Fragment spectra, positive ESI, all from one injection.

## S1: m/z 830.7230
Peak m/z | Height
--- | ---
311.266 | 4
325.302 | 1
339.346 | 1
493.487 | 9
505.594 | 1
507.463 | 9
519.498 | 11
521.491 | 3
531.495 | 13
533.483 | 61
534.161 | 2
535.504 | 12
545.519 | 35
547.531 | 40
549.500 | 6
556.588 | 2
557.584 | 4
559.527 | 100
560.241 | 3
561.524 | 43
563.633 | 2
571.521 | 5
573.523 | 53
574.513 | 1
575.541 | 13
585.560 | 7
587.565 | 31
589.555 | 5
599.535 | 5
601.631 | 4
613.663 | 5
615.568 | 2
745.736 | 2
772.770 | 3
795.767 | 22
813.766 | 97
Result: Best ion formula, uncertain: C52H96NO6+. Elutes at 1598 s.

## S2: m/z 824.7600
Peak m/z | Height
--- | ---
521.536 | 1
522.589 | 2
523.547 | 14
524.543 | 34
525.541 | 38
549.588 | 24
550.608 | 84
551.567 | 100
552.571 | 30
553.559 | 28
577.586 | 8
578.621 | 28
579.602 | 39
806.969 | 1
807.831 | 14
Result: Best ion formula, uncertain: C51H100NO6+. The selected precursor is its M+2 isotope peak. Elutes at 1665 s.

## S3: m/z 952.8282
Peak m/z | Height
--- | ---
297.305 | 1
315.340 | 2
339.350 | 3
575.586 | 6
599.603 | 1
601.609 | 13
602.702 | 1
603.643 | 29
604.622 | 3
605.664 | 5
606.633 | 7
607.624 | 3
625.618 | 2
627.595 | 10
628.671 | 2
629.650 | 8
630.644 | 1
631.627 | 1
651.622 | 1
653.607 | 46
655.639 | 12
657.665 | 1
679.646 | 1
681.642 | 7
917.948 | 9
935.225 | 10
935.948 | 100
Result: Best ion formula, uncertain: C61H110NO6+. This scan alone may not settle the call. Elutes at 1678 s.

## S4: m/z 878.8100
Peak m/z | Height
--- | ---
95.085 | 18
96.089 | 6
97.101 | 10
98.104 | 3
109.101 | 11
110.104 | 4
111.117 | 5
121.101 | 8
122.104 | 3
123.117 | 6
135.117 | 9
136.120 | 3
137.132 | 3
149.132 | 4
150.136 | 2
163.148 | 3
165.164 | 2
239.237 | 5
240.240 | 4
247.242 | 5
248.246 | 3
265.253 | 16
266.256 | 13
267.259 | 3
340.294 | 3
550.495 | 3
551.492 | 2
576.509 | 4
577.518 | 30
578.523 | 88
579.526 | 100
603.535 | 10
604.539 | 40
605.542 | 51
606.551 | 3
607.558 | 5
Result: Best ion formula, uncertain: C55H106NO6+. The selected precursor is its M+2 isotope peak. Elutes at 1691 s.

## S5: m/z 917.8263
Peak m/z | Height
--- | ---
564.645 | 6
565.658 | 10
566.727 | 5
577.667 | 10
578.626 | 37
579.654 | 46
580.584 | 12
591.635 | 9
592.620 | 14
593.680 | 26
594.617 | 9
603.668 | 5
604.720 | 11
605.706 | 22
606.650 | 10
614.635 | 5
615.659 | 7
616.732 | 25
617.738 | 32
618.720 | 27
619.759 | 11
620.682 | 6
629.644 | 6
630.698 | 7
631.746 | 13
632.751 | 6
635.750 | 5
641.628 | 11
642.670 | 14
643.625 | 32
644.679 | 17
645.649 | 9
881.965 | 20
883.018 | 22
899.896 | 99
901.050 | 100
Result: Best ion formula, uncertain: C57H109N2O6+. This ion alone may not settle the call. Elutes at 1694 s.

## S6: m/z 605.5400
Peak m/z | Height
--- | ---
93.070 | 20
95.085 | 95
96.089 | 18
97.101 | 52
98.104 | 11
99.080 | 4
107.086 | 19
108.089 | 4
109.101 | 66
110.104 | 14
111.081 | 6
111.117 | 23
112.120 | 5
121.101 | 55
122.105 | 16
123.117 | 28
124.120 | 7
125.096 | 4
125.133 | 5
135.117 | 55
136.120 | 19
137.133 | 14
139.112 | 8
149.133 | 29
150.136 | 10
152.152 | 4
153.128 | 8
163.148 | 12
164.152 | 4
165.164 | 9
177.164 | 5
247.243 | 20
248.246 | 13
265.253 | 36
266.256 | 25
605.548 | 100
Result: Low-mass fragments fit 165.164 C12H21+, 163.148 C12H19+, 153.128 C10H17O+, 149.133 C11H17+, 139.112 C9H15O+, 137.133 C10H17+, 135.117 C10H15+, 125.133 C9H17+, 123.117 C9H15+, 121.101 C9H13+, 111.117 C8H15+, 111.081 C7H11O+, 109.101 C8H13+, 107.086 C8H11+, 97.101 C7H13+, 95.085 C7H11+, 93.070 C7H9+. Ranked ion formulas (unconfirmed): C41H69N2O+ 0.16. Elutes at 1698 s.

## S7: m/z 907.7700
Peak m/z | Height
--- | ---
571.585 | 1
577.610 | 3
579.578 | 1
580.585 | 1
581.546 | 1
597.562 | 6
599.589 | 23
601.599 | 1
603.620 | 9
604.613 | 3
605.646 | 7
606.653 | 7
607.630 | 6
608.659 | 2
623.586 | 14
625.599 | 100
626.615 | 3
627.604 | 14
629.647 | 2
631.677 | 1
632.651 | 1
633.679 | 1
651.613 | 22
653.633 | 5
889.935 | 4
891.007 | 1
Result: Ion formula C57H104NaO6+; adduct and structure open. This scan alone may not settle the call. Elutes at 1702 s.

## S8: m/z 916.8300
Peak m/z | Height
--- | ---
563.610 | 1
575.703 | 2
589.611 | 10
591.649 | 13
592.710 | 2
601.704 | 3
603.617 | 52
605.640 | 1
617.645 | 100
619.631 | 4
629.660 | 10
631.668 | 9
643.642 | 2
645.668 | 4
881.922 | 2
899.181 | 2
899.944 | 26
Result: Best ion formula, uncertain: C58H110NO6+. This scan alone may not settle the call. Elutes at 1706 s.

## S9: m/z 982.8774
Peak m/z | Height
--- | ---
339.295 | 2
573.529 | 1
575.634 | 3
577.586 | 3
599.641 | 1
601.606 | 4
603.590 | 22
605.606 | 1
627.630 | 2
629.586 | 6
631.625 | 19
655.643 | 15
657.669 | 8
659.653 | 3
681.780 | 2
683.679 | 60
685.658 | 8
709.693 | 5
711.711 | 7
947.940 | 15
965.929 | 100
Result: Best ion formula, uncertain: C63H116NO6+. Elutes at 1737 s.

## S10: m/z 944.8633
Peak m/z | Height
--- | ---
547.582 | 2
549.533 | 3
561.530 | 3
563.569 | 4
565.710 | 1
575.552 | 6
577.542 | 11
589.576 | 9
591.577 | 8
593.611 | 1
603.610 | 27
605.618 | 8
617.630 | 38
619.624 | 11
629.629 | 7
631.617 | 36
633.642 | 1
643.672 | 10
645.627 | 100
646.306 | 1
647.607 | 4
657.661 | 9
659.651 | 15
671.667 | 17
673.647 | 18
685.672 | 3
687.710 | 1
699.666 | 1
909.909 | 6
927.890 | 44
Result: Best ion formula, uncertain: C60H114NO6+. Elutes at 1747 s.

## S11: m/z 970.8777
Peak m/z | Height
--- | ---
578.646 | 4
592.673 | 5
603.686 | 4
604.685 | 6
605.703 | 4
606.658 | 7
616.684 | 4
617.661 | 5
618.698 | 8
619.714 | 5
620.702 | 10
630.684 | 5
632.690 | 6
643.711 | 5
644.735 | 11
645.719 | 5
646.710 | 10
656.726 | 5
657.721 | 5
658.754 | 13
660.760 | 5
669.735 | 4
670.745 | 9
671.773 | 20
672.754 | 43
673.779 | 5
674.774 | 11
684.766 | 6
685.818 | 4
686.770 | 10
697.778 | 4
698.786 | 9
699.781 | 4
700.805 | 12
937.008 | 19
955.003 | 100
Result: Best ion formula, uncertain: C62H116NO6+. Elutes at 1753 s.

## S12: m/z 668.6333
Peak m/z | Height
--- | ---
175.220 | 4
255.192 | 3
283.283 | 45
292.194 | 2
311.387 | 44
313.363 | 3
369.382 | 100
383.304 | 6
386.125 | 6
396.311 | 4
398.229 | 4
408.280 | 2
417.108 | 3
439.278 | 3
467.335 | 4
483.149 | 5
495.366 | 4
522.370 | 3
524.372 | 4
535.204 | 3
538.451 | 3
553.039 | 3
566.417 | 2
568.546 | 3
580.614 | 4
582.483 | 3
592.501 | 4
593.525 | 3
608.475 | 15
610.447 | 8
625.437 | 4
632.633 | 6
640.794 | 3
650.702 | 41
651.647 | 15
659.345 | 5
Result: Best ion formula, uncertain: C45H82NO2+. This scan alone may not settle the call. Some main peaks are unassigned, so the spectrum may be mixed. Elutes at 1763 s.

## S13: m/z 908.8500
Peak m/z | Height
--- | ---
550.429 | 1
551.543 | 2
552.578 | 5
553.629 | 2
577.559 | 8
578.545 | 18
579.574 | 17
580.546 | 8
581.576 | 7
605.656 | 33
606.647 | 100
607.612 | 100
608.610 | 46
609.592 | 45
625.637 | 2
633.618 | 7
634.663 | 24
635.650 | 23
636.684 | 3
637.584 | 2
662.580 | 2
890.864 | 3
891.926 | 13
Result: Best ion formula, uncertain: C57H112NO6+. The selected precursor is its M+2 isotope peak. Elutes at 1773 s.

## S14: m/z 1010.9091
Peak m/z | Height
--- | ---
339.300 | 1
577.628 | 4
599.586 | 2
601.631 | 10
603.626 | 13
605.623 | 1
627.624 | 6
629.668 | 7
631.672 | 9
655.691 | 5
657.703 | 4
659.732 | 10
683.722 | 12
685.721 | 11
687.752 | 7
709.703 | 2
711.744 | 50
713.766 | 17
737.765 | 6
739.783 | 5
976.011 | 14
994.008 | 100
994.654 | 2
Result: Best ion formula, uncertain: C65H120NO6+. Some main peaks are unassigned, so the spectrum may be mixed. Elutes at 1775 s.

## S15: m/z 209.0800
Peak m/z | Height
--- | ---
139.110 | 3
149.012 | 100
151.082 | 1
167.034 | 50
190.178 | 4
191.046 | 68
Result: Best ion formula, uncertain: C11H13O4+. This scan alone may not settle the call. Some main peaks are unassigned, so the spectrum may be mixed. Elutes at 1787 s.

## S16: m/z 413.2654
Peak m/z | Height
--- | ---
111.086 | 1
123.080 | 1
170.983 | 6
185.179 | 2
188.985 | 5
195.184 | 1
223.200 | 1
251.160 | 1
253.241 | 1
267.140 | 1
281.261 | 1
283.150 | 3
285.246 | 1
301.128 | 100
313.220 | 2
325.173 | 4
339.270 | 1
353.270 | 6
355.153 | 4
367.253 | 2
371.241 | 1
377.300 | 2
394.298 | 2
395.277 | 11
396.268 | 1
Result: Best ion formula, uncertain: C24H38NaO4+. This scan alone may not settle the call. Some main peaks are unassigned, so the spectrum may be mixed. Elutes at 1800 s.

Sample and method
Sample origin: Homo sapiens
MS platform: LTQ Orbitrap Velos
Sample metadata: material: hepatocarcinoma cell line cells; method: lipidomics LC-MS/MS positive mode, LTQ Orbitrap Velos; time: 72 h; extract: chloroform/methanol lipid phase (MPLEx); treatment: Ebola virus infection
Project: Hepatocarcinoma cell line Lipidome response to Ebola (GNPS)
Tags: omics, lipidomics, Ebola
